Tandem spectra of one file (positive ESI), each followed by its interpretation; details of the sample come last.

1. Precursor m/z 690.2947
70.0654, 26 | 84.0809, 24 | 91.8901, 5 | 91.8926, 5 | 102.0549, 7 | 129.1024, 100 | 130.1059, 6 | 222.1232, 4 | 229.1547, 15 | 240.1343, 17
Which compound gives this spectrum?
Low-mass fragments fit 129.1024 C6H13N2O+, 102.0549 C4H8NO2+, 84.0809 C5H10N+, 70.0654 C4H8N+. Often a marker: 84.0809 (lysine or pipecolate immonium), 70.0654 (proline immonium); isomers are possible. RT = 2.1 min

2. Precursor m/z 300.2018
89.0597, 100 [C4H9O2+] | 90.0631, 5 | 133.0862, 54 [C6H13O3+] | 177.1123, 12 | 283.1750, 31 [C12H27O7+ (loss of NH3)] | 284.1785, 5
Best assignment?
[M+NH4]+ of C12H26O7; best candidate, uncertain: Hexaethylene glycol, OCCOCCOCCOCCOCCOCCO. Class: Organooxygen compounds. RT = 1.9 min.
Chance of each structure for C12H26O7 [M+NH4]+: Hexaethylene glycol, OCCOCCOCCOCCOCCOCCO, p=68%; other, p=32%

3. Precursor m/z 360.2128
70.0654, 5 [C4H8N+] | 72.0810, 60 [C4H10N+] | 84.0444, 16 [C4H6NO+] | 86.0965, 55 [C5H12N+] | 102.0549, 13 [C4H8NO2+] | 118.0864, 100 [C5H12NO2+] | 119.0896, 6 | 129.0660, 22 [C5H9N2O2+] | 170.1176, 6 [C9H16NO2+] | 197.1288, 70 [C10H17N2O2+] | 198.1322, 5 | 215.1390, 85 [C10H19N2O3+] | 216.1420, 8 | 225.1236, 13 [C11H17N2O3+] | 243.1339, 14 [C11H19N2O4+]
Which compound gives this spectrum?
Tentatively Glu-Ile-Val, CCC(C)C(NC(=O)C(N)CCC(=O)O)C(=O)NC(C(=O)O)C(C)C or a related isomer (C16H29N3O6, [M+H]+). RT = 2.0 min.
Chance of each structure for C16H29N3O6 [M+H]+: Glu-Ile-Val, CCC(C)C(NC(=O)C(N)CCC(=O)O)C(=O)NC(C(=O)O)C(C)C, p=34%; Glu-Leu-Val, CC(C)CC(NC(=O)C(N)CCC(=O)O)C(=O)NC(C(=O)O)C(C)C, p=9%; other, p=57%

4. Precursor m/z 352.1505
88.0394, 5 [C3H6NO2+] | 90.9766, 7 | 120.0809, 45 [C8H10N+] | 130.0653, 11 [C9H8N+] | 172.0759, 6 [C11H10NO+] | 175.0868, 16 [C10H11N2O+] | 190.0860, 6 [C11H12NO2+] | 217.0972, 8 [C12H13N2O2+] | 225.9850, 5 | 235.1077, 100 [C12H15N2O3+] | 236.1109, 14 | 237.1232, 6 [C12H17N2O3+] | 263.1032, 10 [C13H15N2O4+ (loss of C3H7NO2)] | 264.1068, 5 | 315.9462, 4 | 335.8652, 5 | 342.3760, 5 | 342.9690, 5
Best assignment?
Tentatively Asp-Phe-Ala, CC(NC(=O)C(Cc1ccccc1)NC(=O)C(N)CC(=O)O)C(=O)O or a related isomer (C16H21N3O6, [M+H]+). RT = 1.3 min.
Chance of each structure for C16H21N3O6 [M+H]+: Asp-Phe-Ala, CC(NC(=O)C(Cc1ccccc1)NC(=O)C(N)CC(=O)O)C(=O)O, p=64%; other, p=36%

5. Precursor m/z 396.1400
70.0290, 9 [C3H4NO+] | 88.0394, 33 [C3H6NO2+] | 120.0810, 100 [C8H10N+] | 121.0844, 14 | 143.0451, 10 [C5H7N2O3+] | 159.0762, 8 [C6H11N2O3+] | 166.0863, 82 [C9H12NO2+] | 167.0453, 5 [C7H7N2O3+] | 167.0898, 8 | 185.0560, 91 [C7H9N2O4+] | 186.0596, 7 | 203.0665, 37 [C7H11N2O5+] | 231.0610, 41 [C8H11N2O6+] | 281.1133, 4 [C13H17N2O5+] | 297.0862, 4 [C16H13N2O4+ (loss of CH9NO4)] | 314.1131, 4 [C16H16N3O4+ (loss of CH6O4)]
What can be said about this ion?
Tentatively Asp-Asp-Phe, NC(CC(=O)O)C(=O)NC(CC(=O)O)C(=O)NC(Cc1ccccc1)C(=O)O or a related isomer (C17H21N3O8, [M+H]+). RT = 1.5 min.
Chance of each structure for C17H21N3O8 [M+H]+: Asp-Asp-Phe, NC(CC(=O)O)C(=O)NC(CC(=O)O)C(=O)NC(Cc1ccccc1)C(=O)O, p=66%; other, p=34%

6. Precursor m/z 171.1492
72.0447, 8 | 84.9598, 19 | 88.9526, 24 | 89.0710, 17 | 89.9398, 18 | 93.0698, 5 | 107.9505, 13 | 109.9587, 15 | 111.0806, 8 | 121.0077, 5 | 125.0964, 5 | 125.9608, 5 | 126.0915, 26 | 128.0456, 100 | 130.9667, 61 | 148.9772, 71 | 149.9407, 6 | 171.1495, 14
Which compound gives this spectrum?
Tentative composition C9H19N2O+. This spectrum alone may not be enough to confirm it. Much of the strong signal is not assigned to this ion. RT = 1.7 min

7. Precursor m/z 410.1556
84.0445, 27 [C4H6NO+] | 88.0393, 22 [C3H6NO2+] | 91.8905, 8 | 98.0236, 9 [C4H4NO2+] | 102.0550, 29 [C4H8NO2+] | 120.0810, 48 [C8H10N+] | 154.0502, 6 [C7H8NO3+] | 157.0609, 11 [C6H9N2O3+] | 166.0864, 45 [C9H12NO2+] | 172.0605, 12 [C7H10NO4+] | 176.0706, 5 [C10H10NO2+] | 181.0609, 53 [C8H9N2O3+] | 185.0560, 6 [C7H9N2O4+] | 199.0716, 22 [C8H11N2O4+] | 217.0818, 100 [C8H13N2O5+] | 218.0854, 10 | 245.0767, 49 [C9H13N2O6+] | 246.0799, 5
Best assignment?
Tentatively Asp-Glu-Phe, NC(CC(=O)O)C(=O)NC(CCC(=O)O)C(=O)NC(Cc1ccccc1)C(=O)O or a related isomer (C18H23N3O8, [M+H]+). Class: Polypeptides. RT = 2.0 min.
Chance of each structure for C18H23N3O8 [M+H]+: Asp-Glu-Phe, NC(CC(=O)O)C(=O)NC(CCC(=O)O)C(=O)NC(Cc1ccccc1)C(=O)O, p=62%; other, p=38%

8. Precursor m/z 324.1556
60.0448, 20 [C2H6NO+] | 83.0604, 20 [C4H7N2+] | 83.8754, 5 | 91.8908, 6 | 102.9899, 5 | 113.0711, 20 [C5H9N2O+] | 120.0809, 70 [C8H10N+] | 131.0818, 50 [C5H11N2O2+] | 159.0763, 52 [C6H11N2O3+] | 166.0864, 100 [C9H12NO2+] | 167.0898, 10 | 195.2016, 6 | 253.1178, 27 [C12H17N2O4+ (loss of C3H5NO)] | 264.9380, 7 | 288.2545, 7
What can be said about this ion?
[M+H]+ of C15H21N3O5; probably Ala-Ser-Phe, CC(N)C(=O)NC(CO)C(=O)NC(Cc1ccccc1)C(=O)O or a near isomer. RT = 1.4 min.
Chance of each structure for C15H21N3O5 [M+H]+: Ala-Ser-Phe, CC(N)C(=O)NC(CO)C(=O)NC(Cc1ccccc1)C(=O)O, p=75%; other, p=25%

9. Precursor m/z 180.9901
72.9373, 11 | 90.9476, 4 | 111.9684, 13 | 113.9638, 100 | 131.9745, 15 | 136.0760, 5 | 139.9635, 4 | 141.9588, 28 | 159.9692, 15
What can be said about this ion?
Reads as inorganic or metal-containing ion. RT = 1.2 min

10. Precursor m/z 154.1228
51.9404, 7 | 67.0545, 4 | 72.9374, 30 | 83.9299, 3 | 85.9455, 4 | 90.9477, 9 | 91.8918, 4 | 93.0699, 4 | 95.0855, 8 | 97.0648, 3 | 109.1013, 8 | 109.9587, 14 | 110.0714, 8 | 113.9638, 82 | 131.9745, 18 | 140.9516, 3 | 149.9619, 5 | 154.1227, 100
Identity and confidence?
Reads as inorganic or metal-containing ion. RT = 2.3 min

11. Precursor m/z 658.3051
61.9860, 8 | 70.0654, 100 [C4H8N+] | 91.8910, 9 | 104.9951, 8 | 130.0503, 13 [C5H8NO3+] | 147.0766, 20 [C5H11N2O3+] | 185.0927, 18 [C8H13N2O3+] | 187.0720, 11 | 204.0981, 20 [C7H14N3O4+] | 213.0871, 34 [C9H13N2O4+] | 215.1382, 9 | 270.1079, 15 [C11H16N3O5+] | 360.4283, 7 | 398.1670, 14 | 400.9444, 9 | 416.1768, 34 | 534.6389, 9 | 568.9026, 8
Which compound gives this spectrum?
Tentatively CC(C)CC(NC(=O)C(N)CCC(=O)O)C(=O)N1CCCC1C(=O)NC(CC(=O)O)C(=O)NCC(=O)NC(CCC(N)=O)C(=O)O or a related isomer (C27H43N7O12, [M+H]+). RT = 1.6 min.
Chance of each structure for C27H43N7O12 [M+H]+: CC(C)CC(NC(=O)C(N)CCC(=O)O)C(=O)N1CCCC1C(=O)NC(CC(=O)O)C(=O)NCC(=O)NC(CCC(N)=O)C(=O)O, p=38%; CCC(C)C(NC(=O)C(N)CCC(=O)O)C(=O)N1CCCC1C(=O)NC(CC(=O)O)C(=O)NCC(=O)NC(CCC(N)=O)C(=O)O (in silico), p=7%; other, p=55%

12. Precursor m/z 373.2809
70.0654, 6 [C4H8N+] | 84.0808, 60 [C5H10N+] | 85.0841, 4 | 86.0965, 13 [C5H12N+] | 90.9766, 16 | 101.1072, 6 [C5H13N2+] | 129.1024, 100 [C6H13N2O+] | 130.1056, 9 | 197.1647, 5 [C11H21N2O+] | 242.1862, 12 [C12H24N3O2+] | 373.2806, 25 [C18H37N4O4+ (precursor)]
Identity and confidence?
Tentatively Leu-Lys-Leu, CC(C)CC(N)C(=O)NC(CCCCN)C(=O)NC(CC(C)C)C(=O)O or a related isomer (C18H36N4O4, [M+H]+). RT = 2.0 min

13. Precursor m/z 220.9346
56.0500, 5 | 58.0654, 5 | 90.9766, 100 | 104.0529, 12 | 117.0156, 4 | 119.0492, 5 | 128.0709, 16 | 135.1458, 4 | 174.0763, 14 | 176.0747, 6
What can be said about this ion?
No confident match or formula. RT = 1.6 min

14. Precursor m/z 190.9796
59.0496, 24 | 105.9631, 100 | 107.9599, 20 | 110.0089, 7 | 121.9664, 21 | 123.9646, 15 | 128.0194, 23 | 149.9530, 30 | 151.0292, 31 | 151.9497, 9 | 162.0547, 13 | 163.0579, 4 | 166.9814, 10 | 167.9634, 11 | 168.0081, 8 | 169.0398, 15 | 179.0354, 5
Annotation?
Reads as inorganic or metal-containing ion. This scan alone may not settle the call. RT = 1.7 min

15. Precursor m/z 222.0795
56.0499, 46 [C3H6N+] | 61.0110, 38 [C2H5S+] | 73.0286, 8 [C3H5O2+] | 102.0550, 11 [C4H8NO2+] | 104.0529, 100 [C4H10NS+] | 113.9639, 11 [C3NO2S+] | 128.0708, 84 [C6H10NO2+ (loss of C2H6O2S)] | 129.0741, 8 | 130.0502, 7 [C5H8NO3+ (loss of C3H8OS)] | 133.0320, 23 [C5H9O2S+ (loss of C3H7NO2)] | 137.9645, 9 | 141.9587, 13 | 150.0586, 24 [C5H12NO2S+ (loss of C3H4O2)] | 155.9746, 18 | 156.9827, 9 | 174.0762, 99 [C7H12NO4+ (loss of CH4S)] | 176.0742, 38 [C7H14NO2S+ (loss of CH2O2)] | 200.9726, 18
What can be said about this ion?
Tentatively N-lactoyl-Methionine, CSCCC(NC(=O)C(C)O)C(=O)O or a related isomer (C8H15NO4S, [M+H]+). RT = 1.5 min.
Chance of each structure for C8H15NO4S [M+H]+: N-lactoyl-Methionine, CSCCC(NC(=O)C(C)O)C(=O)O, p=35%; other, p=65%

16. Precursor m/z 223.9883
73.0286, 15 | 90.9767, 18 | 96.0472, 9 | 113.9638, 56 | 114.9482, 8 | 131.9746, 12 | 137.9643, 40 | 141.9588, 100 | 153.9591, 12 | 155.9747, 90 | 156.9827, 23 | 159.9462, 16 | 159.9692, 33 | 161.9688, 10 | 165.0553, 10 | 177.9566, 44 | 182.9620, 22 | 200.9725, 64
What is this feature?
Reads as inorganic or metal-containing ion. RT = 1.8 min

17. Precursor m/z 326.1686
70.0653, 7 [C4H8N+] | 72.0809, 3 [C4H10N+] | 84.0808, 3 [C5H10N+] | 86.0964, 4 [C5H12N+] | 89.0597, 26 [C4H9O2+] | 104.0527, 4 | 105.1405, 2 | 106.9812, 2 | 115.8850, 2 | 116.0705, 3 [C5H10NO2+] | 133.0862, 11 [C6H13O3+] | 165.8417, 2 | 229.1545, 4 [C11H21N2O3+ (loss of C2H4NNaO2)] | 230.0242, 2 | 239.1366, 8 [C10H20N2NaO3+ (loss of C3H5NO2)] | 296.1581, 14 [C12H23N3NaO4+ (loss of CH2O)] | 297.1588, 2 | 326.1684, 100 [C13H25N3NaO5+ (precursor)]
Identity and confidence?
Likely formula C13H25N3O5 ([M+Na]+, ion C13H25N3NaO5+). This scan alone may not settle the call. RT = 2.3 min

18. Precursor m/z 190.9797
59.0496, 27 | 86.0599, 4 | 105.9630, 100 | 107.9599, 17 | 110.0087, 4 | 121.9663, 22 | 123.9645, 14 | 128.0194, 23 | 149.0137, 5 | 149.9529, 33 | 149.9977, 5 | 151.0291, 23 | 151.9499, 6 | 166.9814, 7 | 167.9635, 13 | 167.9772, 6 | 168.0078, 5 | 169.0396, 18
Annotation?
Reads as inorganic or metal-containing ion. This scan alone may not settle the call. RT = 1.4 min

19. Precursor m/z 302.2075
65.9583, 4 | 72.0810, 63 [C4H10N+] | 86.0964, 100 [C5H12N+] | 89.0598, 4 | 90.9768, 6 | 91.8905, 6 | 111.1171, 7 [C8H15+] | 185.1650, 82 [C10H21N2O+] | 186.1688, 13 | 203.1393, 22 [C9H19N2O3+ (loss of C5H9NO)] | 213.1599, 23 [C11H21N2O2+ (loss of C3H7NO2)] | 214.1638, 4 | 234.0716, 7 | 261.9957, 8 | 280.0059, 5
Which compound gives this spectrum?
Tentatively Ile-Val-Ala, CCC(C)C(N)C(=O)NC(C(=O)NC(C)C(=O)O)C(C)C or a related isomer (C14H27N3O4, [M+H]+). RT = 1.8 min.
Chance of each structure for C14H27N3O4 [M+H]+: Ile-Val-Ala, CCC(C)C(N)C(=O)NC(C(=O)NC(C)C(=O)O)C(C)C, p=19%; Val-Ile-Ala, CCC(C)C(NC(=O)C(N)C(C)C)C(=O)NC(C)C(=O)O, p=4%; Leu-Val-Ala, CC(C)CC(N)C(=O)NC(C(=O)NC(C)C(=O)O)C(C)C, p=3%; other, p=74%

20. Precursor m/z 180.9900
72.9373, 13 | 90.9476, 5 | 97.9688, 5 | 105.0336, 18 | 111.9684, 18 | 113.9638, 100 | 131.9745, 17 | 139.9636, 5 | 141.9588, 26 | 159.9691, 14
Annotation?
Reads as inorganic or metal-containing ion. RT = 1.8 min

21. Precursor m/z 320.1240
72.0812, 10 [C4H10N+] | 86.0965, 32 [C5H12N+] | 88.0394, 18 [C3H6NO2+] | 130.0654, 33 [C9H8N+] | 132.0812, 11 [C9H10N+] | 143.0455, 20 [C5H7N2O3+] | 143.1180, 50 | 146.0605, 18 [C9H8NO+] | 150.0586, 16 | 159.0918, 12 [C10H11N2+] | 188.0708, 100 [C11H10NO2+] | 189.0744, 12 | 205.0972, 26 [C11H13N2O2+] | 243.0766, 9 [C13H11N2O3+ (loss of C2H7NO2)] | 274.1189, 23 [C14H16N3O3+ (loss of CH2O2)] | 285.0880, 12 [C15H13N2O4+ (loss of H2O + NH3)] | 302.1140, 13 [C15H16N3O4+ (loss of H2O)] | 320.1246, 20 [C15H18N3O5+ (precursor)]
Identity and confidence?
Tentatively aspartyltryptophan, NC(CC(=O)O)C(=O)NC(Cc1c[nH]c2ccccc12)C(=O)O or a related isomer (C15H17N3O5, [M+H]+). Class: Carboxylic acids and derivatives. RT = 2.1 min.
Chance of each structure for C15H17N3O5 [M+H]+: aspartyltryptophan, NC(CC(=O)O)C(=O)NC(Cc1c[nH]c2ccccc12)C(=O)O, p=69%; NC(CC(=O)NC(Cc1c[nH]c2ccccc12)C(=O)O)C(=O)O, p=3%; other, p=28%

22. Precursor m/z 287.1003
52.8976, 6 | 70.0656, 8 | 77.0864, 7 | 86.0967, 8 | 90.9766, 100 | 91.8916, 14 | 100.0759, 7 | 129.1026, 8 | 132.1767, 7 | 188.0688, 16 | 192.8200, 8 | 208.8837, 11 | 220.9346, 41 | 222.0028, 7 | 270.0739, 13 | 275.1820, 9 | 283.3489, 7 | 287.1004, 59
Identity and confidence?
The ion is C13H16N2NaO4+. This scan alone may not settle the call. Much of the strong signal is not assigned to this ion. RT = 2.1 min

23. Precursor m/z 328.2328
56.9832, 5 | 59.0524, 6 | 60.0881, 5 | 64.0016, 6 | 67.0545, 6 [C5H7+] | 67.9160, 6 | 72.0811, 5 | 80.0727, 6 | 84.0808, 7 | 86.0964, 14 | 89.0597, 100 [C4H9O2+] | 91.8911, 8 | 129.1025, 10 | 132.8391, 8 | 133.0862, 66 [C6H13O3+] | 177.1122, 17 [C8H17O4+] | 283.1750, 95 [C12H27O7+ (loss of C2H7N)] | 284.1784, 10
Annotation?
[M+NH4]+ of C14H30O7; best candidate, uncertain: CCOCCOCCOCCOCCOCCOCCO. RT = 1.9 min.
Chance of each structure for C14H30O7 [M+NH4]+: CCOCCOCCOCCOCCOCCOCCO, p=60%; other, p=40%

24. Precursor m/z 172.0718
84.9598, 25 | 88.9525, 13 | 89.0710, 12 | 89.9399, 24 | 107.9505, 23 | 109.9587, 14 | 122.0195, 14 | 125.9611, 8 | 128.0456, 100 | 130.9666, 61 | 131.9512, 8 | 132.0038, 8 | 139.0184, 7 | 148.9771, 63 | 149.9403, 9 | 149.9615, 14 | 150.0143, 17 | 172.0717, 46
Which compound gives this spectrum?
Likely Metronidazole, Cc1ncc([N+](=O)[O-])n1CCO (C6H9N3O3, [M+H]+). Much of the strong signal is not assigned to this ion. RT = 1.9 min

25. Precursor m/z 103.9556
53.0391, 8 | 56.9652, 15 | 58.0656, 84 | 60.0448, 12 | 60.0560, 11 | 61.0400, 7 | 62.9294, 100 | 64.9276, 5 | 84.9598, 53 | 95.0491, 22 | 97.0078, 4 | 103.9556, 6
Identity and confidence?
Unknown. RT = 1.8 min

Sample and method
Organism: Homo sapiens
MS platform: Q Exactive
Study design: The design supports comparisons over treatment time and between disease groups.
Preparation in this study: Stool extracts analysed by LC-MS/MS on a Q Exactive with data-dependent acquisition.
Time: week 2
Clinical group: inflammatory bowel disease
Material: feces
Study: Untargeted Metabolomics Samples UCSD
Tags: untargeted metabolomics, LCMS
Repository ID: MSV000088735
